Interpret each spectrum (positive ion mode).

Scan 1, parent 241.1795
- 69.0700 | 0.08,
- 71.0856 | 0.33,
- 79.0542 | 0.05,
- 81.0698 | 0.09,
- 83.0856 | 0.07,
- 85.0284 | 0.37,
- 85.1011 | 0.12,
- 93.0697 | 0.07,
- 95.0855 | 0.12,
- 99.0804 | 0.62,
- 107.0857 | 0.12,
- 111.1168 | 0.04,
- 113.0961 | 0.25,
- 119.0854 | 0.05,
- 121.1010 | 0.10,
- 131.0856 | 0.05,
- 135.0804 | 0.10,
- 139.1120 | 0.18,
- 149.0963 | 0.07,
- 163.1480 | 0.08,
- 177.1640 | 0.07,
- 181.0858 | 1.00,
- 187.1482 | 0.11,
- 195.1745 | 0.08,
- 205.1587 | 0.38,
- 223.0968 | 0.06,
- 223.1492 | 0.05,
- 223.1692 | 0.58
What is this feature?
The ion is C14H25O3+. Estimated probability 0.99. Elutes at 11.8 min.
Fragment ions: 69.0700 C5H9+; 71.0856 C5H11+; 79.0542 C6H7+; 81.0698 C6H9+; 83.0856 C6H11+; 85.0284 C4H5O2+; 85.1011 C6H13+; 93.0697 C7H9+; 95.0855 C7H11+; 99.0804 C6H11O+; 107.0857 C8H11+; 111.1168 C8H15+; 113.0961 C7H13O+; 119.0854 C9H11+; 121.1010 C9H13+; 131.0856 C10H11+; 139.1120 C9H15O+; 163.1480 C12H19+ (C2H6O3 lost); 177.1640 C13H21+ (CH2O2 + H2O lost); 187.1482 C14H19+ (3 H2O lost); 195.1745 C13H23O+ (CH2O2 lost); 205.1587 C14H21O+ (2 H2O lost); 223.1692 C14H23O2+ (H2O lost)

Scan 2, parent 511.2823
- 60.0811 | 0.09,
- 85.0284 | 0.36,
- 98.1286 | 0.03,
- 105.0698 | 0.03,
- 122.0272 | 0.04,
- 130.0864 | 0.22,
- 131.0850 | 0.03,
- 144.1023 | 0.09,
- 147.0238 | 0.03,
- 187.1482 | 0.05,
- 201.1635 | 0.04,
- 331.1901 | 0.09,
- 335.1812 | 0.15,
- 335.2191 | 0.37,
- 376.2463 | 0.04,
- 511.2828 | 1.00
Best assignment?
Small ions: 144.1023 C7H14NO2+, 131.0850 C10H11+, 130.0864 C6H12NO2+, 105.0698 C8H9+, 85.0284 C4H5O2+, 60.0811 C3H10N+. Elutes at 12.0 min.

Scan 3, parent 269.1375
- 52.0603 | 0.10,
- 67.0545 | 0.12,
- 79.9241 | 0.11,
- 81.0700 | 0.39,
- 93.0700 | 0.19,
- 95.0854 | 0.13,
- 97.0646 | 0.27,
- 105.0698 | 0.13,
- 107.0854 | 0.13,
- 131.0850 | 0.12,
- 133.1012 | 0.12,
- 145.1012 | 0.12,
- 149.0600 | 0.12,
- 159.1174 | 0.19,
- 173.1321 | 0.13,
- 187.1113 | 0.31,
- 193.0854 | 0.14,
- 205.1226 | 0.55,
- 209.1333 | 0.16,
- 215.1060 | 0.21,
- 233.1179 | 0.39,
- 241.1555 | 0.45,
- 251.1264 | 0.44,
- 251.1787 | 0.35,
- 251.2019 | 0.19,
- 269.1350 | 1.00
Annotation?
Mass differences fit H2O to 251.1264, 3 H2O to 215.1060, CH2O2 + H2O to 205.1226, C6H10O5 to 107.0854. Small ions: 145.1012 C11H13+, 133.1012 C10H13+, 131.0850 C10H11+, 107.0854 C8H11+, 105.0698 C8H9+, 97.0646 C6H9O+, 95.0854 C7H11+, 93.0700 C7H9+, 81.0700 C6H9+, 67.0545 C5H7+. Elutes at 11.7 min.

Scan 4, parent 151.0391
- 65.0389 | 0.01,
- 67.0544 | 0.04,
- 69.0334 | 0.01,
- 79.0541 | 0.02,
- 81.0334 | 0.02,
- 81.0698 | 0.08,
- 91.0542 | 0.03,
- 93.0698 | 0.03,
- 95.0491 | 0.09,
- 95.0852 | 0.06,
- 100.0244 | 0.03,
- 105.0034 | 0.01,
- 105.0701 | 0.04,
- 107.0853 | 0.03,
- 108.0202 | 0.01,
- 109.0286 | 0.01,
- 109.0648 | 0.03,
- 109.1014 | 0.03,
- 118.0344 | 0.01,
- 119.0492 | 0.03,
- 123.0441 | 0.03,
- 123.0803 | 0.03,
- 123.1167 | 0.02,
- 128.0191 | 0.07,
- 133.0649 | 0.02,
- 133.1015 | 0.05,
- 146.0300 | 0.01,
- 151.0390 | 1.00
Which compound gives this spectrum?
Tentative composition C8H7O3+. Elutes at 11.8 min.

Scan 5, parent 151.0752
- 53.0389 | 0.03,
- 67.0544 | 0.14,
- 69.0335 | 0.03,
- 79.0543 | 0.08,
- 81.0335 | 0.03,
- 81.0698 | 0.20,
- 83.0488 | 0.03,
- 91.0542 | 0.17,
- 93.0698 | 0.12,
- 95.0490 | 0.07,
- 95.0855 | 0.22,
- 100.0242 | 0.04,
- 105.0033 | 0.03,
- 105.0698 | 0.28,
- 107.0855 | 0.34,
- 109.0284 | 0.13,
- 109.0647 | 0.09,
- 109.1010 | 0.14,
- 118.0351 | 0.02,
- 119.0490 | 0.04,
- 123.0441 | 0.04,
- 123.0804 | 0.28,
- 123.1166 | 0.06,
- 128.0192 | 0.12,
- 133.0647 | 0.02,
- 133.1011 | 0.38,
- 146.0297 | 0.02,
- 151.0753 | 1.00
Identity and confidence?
The ion is C9H11O2+. Estimated probability 1.00. Elutes at 11.7 min.
Fragment ions: 53.0389 C4H5+ (C5H6O2 lost); 67.0544 C5H7+ (C4H4O2 lost); 69.0335 C4H5O+ (C5H6O lost); 79.0543 C6H7+ (C3H4O2 lost); 81.0335 C5H5O+ (C4H6O lost); 81.0698 C6H9+ (C3H2O2 lost); 83.0488 C5H7O+ (C4H4O lost); 91.0542 C7H7+ (C2H4O2 lost); 93.0698 C7H9+ (C2H2O2 lost); 95.0490 C6H7O+ (C3H4O lost); 95.0855 C7H11+ (C2O2 lost); 105.0698 C8H9+ (CH2O2 lost); 107.0855 C8H11+ (CO2 lost); 109.0284 C6H5O2+ (C3H6 lost); 109.0647 C7H9O+ (C2H2O lost); 119.0490 C8H7O+ (CH4O lost); 123.0441 C7H7O2+ (C2H4 lost); 123.0804 C8H11O+ (CO lost); 133.0647 C9H9O+ (H2O lost); 151.0753 C9H11O2+ precursor

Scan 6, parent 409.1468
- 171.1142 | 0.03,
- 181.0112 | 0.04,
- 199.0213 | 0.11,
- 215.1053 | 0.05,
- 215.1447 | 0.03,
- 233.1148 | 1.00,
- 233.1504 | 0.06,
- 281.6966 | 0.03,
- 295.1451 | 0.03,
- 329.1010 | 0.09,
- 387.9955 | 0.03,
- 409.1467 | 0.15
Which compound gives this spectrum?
Ion C18H26NaO9+, likely [M+Na]+ of C18H26O9; structure open. Estimated probability 0.89. Elutes at 11.8 min.
Fragment ions: 181.0112 C6H6NaO5+; 199.0213 C6H8NaO6+; 233.1148 C12H18NaO3+; 233.1504 C13H22NaO2+; 409.1467 C18H26NaO9+ precursor

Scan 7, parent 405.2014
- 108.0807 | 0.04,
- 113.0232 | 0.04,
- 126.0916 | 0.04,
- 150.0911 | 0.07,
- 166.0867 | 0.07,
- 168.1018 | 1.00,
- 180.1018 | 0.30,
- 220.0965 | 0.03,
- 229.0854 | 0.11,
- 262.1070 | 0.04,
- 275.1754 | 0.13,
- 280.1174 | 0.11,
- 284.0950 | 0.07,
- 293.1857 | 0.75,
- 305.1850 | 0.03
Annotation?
Tentative formulas, best first: C21H29N2O6+ 0.66. Top candidate: [M+H]+ of C21H28N2O6. Under C21H29N2O6+: peaks explained: 293.1857 C16H25N2O3+, 280.1174 C14H18NO5+, 275.1754 C16H23N2O2+, 262.1070 C14H16NO4+, 229.0854 C14H13O3+, 180.1018 C10H14NO2+, 168.1018 C9H14NO2+, 166.0867 C9H12NO2+, 150.0911 C9H12NO+, 126.0916 C7H12NO+, 113.0232 C5H5O3+. Elutes at 11.8 min.

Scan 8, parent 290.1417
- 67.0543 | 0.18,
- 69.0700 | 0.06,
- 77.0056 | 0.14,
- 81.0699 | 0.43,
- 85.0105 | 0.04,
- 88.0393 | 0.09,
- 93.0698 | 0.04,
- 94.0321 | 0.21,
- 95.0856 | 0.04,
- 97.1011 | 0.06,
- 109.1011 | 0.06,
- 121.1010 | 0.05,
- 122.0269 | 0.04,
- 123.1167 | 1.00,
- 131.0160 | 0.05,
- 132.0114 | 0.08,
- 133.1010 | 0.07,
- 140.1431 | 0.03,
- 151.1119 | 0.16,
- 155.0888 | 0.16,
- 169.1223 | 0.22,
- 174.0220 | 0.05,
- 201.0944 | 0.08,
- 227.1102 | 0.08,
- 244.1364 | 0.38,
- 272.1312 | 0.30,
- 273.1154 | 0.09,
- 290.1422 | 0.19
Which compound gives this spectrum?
Ion C13H24NO4S+, likely [M+H]+ of C13H23NO4S; structure open. Likely class: Carboxylic acids and derivatives. Estimated probability 0.81. Elutes at 11.9 min.
Fragment ions: 67.0543 C5H7+; 69.0700 C5H9+; 77.0056 C2H5OS+; 81.0699 C6H9+; 88.0393 C3H6NO2+; 94.0321 C2H8NOS+; 95.0856 C7H11+; 97.1011 C7H13+; 109.1011 C8H13+; 121.1010 C9H13+; 123.1167 C9H15+; 131.0160 C5H7O2S+; 132.0114 C4H6NO2S+; 133.1010 C10H13+; 151.1119 C10H15O+; 155.0888 C9H15S+; 169.1223 C10H17O2+; 174.0220 C6H8NO3S+; 201.0944 C10H17O2S+ (C3H7NO2 lost); 227.1102 C12H19O2S+ (CH5NO2 lost); 244.1364 C12H22NO2S+ (CH2O2 lost); 272.1312 C13H22NO3S+ (H2O lost); 273.1154 C13H21O4S+ (NH3 lost); 290.1422 C13H24NO4S+ precursor

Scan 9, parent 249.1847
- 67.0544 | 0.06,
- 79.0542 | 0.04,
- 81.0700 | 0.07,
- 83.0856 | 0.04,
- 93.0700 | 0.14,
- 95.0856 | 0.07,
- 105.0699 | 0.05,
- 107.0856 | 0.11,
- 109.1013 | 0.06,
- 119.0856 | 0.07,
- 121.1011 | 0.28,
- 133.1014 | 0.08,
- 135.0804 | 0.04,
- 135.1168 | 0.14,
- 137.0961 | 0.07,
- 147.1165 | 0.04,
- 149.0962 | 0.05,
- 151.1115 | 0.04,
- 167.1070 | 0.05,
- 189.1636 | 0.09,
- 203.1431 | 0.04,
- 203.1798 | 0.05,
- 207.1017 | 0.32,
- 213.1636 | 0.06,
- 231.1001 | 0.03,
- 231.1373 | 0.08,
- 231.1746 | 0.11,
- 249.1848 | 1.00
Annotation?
The ion is C16H25O2+. Estimated probability 1.00. Elutes at 11.9 min.
Fragment ions: 67.0544 C5H7+; 79.0542 C6H7+; 81.0700 C6H9+; 83.0856 C6H11+; 93.0700 C7H9+; 95.0856 C7H11+; 105.0699 C8H9+; 107.0856 C8H11+; 109.1013 C8H13+; 119.0856 C9H11+; 121.1011 C9H13+; 133.1014 C10H13+; 135.0804 C9H11O+; 135.1168 C10H15+; 137.0961 C9H13O+; 147.1165 C11H15+; 149.0962 C10H13O+; 151.1115 C10H15O+ (C6H10O lost); 167.1070 C10H15O2+ (C6H10 lost); 189.1636 C14H21+ (C2H4O2 lost); 203.1431 C14H19O+ (C2H6O lost); 203.1798 C15H23+ (CH2O2 lost); 213.1636 C16H21+ (2 H2O lost); 231.1746 C16H23O+ (H2O lost); 249.1848 C16H25O2+ precursor

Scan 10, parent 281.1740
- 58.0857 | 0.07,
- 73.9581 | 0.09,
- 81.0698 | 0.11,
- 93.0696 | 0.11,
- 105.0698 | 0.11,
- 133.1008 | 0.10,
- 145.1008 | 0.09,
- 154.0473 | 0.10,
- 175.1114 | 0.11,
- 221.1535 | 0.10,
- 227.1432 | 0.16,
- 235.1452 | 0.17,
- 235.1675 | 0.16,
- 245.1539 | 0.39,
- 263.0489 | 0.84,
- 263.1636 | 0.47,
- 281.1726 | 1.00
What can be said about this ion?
Mass differences fit H2O to 263.1636, 2 H2O to 245.1539, 3 H2O to 227.1432, C2H4O2 to 221.1535. Small ions: 145.1008 C11H13+, 133.1008 C10H13+, 105.0698 C8H9+, 93.0696 C7H9+, 81.0698 C6H9+. Elutes at 12.0 min.

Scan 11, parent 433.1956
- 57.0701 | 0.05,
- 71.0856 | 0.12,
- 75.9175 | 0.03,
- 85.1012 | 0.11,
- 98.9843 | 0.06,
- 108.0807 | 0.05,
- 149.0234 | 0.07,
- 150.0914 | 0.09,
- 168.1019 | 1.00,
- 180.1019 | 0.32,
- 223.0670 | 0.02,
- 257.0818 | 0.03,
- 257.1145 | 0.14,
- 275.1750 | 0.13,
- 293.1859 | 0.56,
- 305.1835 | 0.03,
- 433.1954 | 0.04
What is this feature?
Small ions: 150.0914 C9H12NO+, 108.0807 C7H10N+, 85.1012 C6H13+, 71.0856 C5H11+, 57.0701 C4H9+. Elutes at 11.9 min.

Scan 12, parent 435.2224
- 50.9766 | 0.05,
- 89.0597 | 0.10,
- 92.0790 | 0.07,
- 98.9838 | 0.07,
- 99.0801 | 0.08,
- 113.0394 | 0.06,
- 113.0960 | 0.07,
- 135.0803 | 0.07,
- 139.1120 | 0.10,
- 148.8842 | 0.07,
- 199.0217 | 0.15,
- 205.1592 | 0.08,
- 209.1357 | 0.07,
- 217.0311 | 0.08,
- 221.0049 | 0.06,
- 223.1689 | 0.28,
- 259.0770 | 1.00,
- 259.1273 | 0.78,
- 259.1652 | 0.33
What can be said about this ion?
Small ions: 139.1120 C9H15O+, 135.0803 C9H11O+, 113.0960 C7H13O+, 99.0801 C6H11O+, 89.0597 C4H9O2+. Elutes at 11.8 min.

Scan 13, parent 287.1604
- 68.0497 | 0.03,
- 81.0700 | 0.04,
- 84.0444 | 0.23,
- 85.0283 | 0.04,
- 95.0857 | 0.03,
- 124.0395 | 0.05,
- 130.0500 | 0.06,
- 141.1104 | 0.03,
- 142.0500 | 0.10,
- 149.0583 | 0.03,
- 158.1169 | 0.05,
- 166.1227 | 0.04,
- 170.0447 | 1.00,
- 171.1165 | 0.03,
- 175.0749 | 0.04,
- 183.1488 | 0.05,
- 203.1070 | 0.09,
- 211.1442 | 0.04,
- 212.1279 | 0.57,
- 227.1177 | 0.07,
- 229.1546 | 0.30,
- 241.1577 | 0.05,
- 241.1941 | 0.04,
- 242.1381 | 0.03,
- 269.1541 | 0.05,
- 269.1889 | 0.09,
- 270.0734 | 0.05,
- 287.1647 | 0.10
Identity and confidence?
Mass differences fit C2H5NO2 to 212.1279. Small ions: 170.0447 C7H8NO4+, 142.0500 C6H8NO3+, 130.0500 C5H8NO3+, 124.0395 C6H6NO2+, 84.0444 C4H6NO+. Elutes at 11.9 min.

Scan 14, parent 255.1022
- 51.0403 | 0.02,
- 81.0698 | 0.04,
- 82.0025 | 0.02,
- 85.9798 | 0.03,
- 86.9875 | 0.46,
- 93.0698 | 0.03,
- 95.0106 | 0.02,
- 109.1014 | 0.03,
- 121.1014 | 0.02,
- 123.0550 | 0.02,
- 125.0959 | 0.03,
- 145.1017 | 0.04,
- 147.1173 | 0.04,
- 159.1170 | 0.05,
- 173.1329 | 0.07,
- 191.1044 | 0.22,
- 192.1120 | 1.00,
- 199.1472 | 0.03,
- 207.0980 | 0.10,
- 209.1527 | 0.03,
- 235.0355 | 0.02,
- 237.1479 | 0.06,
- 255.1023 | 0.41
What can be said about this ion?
Mass differences fit CH4S to 207.0980. Elutes at 12.0 min.

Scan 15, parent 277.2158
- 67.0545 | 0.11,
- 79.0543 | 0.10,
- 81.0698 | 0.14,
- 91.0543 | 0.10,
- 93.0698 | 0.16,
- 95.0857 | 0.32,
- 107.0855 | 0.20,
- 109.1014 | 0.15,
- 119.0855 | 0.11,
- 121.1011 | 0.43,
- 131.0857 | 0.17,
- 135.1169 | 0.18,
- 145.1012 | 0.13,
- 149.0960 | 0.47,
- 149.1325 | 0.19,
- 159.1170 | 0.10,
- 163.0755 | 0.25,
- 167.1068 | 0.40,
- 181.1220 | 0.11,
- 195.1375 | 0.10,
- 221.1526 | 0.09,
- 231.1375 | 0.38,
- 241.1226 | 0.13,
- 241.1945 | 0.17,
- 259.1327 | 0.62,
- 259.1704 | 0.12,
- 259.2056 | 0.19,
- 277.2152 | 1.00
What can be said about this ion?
The ion is C18H29O2+. Estimated probability 1.00. Elutes at 11.8 min.
Fragment ions: 67.0545 C5H7+; 79.0543 C6H7+; 81.0698 C6H9+; 91.0543 C7H7+; 93.0698 C7H9+; 95.0857 C7H11+; 107.0855 C8H11+; 109.1014 C8H13+; 119.0855 C9H11+; 121.1011 C9H13+; 131.0857 C10H11+; 135.1169 C10H15+; 145.1012 C11H13+; 149.0960 C10H13O+; 149.1325 C11H17+; 159.1170 C12H15+; 163.0755 C10H11O2+; 167.1068 C10H15O2+; 181.1220 C11H17O2+ (C7H12 lost); 195.1375 C12H19O2+ (C6H10 lost); 221.1526 C14H21O2+ (C4H8 lost); 241.1945 C18H25+ (2 H2O lost); 259.2056 C18H27O+ (H2O lost); 277.2152 C18H29O2+ precursor

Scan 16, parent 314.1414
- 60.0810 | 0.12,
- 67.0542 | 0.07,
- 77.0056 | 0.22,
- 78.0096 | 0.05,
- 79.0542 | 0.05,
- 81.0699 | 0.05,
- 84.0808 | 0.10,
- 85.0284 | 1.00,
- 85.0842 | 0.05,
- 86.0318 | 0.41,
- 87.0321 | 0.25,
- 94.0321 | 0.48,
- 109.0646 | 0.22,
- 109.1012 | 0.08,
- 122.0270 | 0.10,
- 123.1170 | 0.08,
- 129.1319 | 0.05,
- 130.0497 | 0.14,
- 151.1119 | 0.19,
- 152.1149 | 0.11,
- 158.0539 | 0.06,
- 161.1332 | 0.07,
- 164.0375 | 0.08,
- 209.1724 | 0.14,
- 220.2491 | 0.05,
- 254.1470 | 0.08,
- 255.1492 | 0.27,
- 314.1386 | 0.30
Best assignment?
Small ions: 151.1119 C10H15O+, 130.0497 C5H8NO3+, 123.1170 C9H15+, 109.1012 C8H13+, 109.0646 C7H9O+, 85.0284 C4H5O2+, 84.0808 C5H10N+, 67.0542 C5H7+, 60.0810 C3H10N+. Elutes at 12.0 min.

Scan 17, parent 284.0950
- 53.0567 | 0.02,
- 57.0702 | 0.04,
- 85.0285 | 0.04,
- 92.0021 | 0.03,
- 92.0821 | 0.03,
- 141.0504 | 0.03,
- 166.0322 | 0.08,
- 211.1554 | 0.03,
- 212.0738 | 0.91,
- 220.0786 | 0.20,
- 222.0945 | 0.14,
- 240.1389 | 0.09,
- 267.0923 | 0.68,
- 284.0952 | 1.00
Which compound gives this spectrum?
Mass differences fit CH2O2 + H2O to 220.0786. Tentative formulas, best first: C13H18NO4S+ 0.86. Under C13H18NO4S+: fragments: 222.0945 C12H16NOS+, 220.0786 C12H14NOS+, 212.0738 C10H14NO2S+, 166.0322 C8H8NOS+, 85.0285 C4H5O2+, 57.0702 C4H9+. Elutes at 11.9 min.

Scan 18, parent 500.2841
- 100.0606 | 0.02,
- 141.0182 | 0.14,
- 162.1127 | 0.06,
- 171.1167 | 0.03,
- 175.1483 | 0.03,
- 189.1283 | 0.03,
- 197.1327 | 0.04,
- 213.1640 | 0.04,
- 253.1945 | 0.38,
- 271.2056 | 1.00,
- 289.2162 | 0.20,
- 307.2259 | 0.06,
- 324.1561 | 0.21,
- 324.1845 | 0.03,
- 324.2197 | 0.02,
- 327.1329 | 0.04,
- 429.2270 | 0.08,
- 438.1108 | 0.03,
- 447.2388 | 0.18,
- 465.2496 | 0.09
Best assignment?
[M+NH4]+ of C25H38O9; a weak lead is 11-beta-hydroxyandrosterone-3-glucuronide, CC12CC(O)C3C(CCC4CC(OC5OC(C(=O)O)C(O)C(O)C5O)CCC43C)C1CCC2=O or something close to it. Estimated probability 0.51. Elutes at 12.0 min.
Possible structures for C25H38O9 [M+NH4]+ (probability): 41% 11-beta-hydroxyandrosterone-3-glucuronide, CC12CC(O)C3C(CCC4CC(OC5OC(C(=O)O)C(O)C(O)C5O)CCC43C)C1CCC2=O; 7% CC12CCC3C(CCC4CC(OC5OC(C(=O)O)C(O)C(O)C5O)CC(O)C43C)C1CCC2=O; 52% something else
Fragment ions: 141.0182 C6H5O4+; 162.1127 C7H16NO3+; 213.1640 C16H21+; 253.1945 C19H25+; 271.2056 C19H27O+; 289.2162 C19H29O2+; 307.2259 C19H31O3+; 324.1561 C17H24O6+•; 429.2270 C25H33O6+ (H9NO3 lost); 447.2388 C25H35O7+ (2 H2O + NH3 lost); 465.2496 C25H37O8+ (H2O + NH3 lost)

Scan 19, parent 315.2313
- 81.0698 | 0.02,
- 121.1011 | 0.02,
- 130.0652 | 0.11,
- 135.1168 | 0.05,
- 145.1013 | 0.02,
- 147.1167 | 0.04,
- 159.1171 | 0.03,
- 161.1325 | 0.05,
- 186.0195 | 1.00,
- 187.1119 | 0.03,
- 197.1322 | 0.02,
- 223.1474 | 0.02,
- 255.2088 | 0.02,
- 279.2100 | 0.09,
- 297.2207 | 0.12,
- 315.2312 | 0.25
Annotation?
Tentative composition C21H31O2+. Some main peaks are unassigned, so the spectrum may be mixed. Elutes at 11.8 min.

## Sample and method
Source: Homo sapiens
Method: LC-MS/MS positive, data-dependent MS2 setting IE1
Treatment: nonsmokers
Material: urine
Dataset: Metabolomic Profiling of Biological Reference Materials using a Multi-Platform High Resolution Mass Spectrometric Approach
Tags: Metabolomics, Biofluid
